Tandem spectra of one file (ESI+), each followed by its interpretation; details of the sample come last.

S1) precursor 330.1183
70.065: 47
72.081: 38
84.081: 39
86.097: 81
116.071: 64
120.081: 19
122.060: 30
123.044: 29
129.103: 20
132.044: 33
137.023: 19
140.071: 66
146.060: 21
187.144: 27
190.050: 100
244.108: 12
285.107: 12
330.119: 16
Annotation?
Low-mass fragments fit 129.103 C6H13N2O+, 120.081 C8H10N+, 116.071 C5H10NO2+, 86.097 C5H12N+, 84.081 C5H10N+, 72.081 C4H10N+, 70.065 C4H8N+. Commonly read as 120.081 (phenylalanine immonium), 86.097 (leucine or isoleucine immonium), 84.081 (lysine or pipecolate immonium), though other structures fit. Formula: undetermined. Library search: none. RT 1.8 min.

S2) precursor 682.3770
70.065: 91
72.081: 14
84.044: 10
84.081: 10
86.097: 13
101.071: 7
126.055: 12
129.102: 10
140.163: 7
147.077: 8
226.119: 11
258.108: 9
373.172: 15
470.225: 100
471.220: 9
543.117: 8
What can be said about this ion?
Low-mass fragments fit 101.071 C4H9N2O+, 86.097 C5H12N+, 84.081 C5H10N+, 84.044 C4H6NO+, 72.081 C4H10N+, 70.065 C4H8N+. Commonly read as 70.065 (proline immonium), though other structures fit. Formula: undetermined. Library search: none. RT 1.8 min.

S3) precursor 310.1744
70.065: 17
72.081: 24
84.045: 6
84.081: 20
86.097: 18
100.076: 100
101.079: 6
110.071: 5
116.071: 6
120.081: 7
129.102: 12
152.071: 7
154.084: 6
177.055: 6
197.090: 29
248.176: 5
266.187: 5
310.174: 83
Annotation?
Peaks explained: 197.090 C7H14N2NaO3+, 100.076 C5H10NO+. Tentative composition C13H25N3NaO4+. Confidence 0.59. RT 1.8 min.

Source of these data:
Source: Mus musculus
Instrument: Q Exactive
Preparation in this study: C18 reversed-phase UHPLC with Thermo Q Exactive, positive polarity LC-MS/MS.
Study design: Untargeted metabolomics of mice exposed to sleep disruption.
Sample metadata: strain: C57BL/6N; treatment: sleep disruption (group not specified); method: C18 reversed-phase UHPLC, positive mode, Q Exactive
Study: ONR MouseStudy
Keywords: Sleep disruption
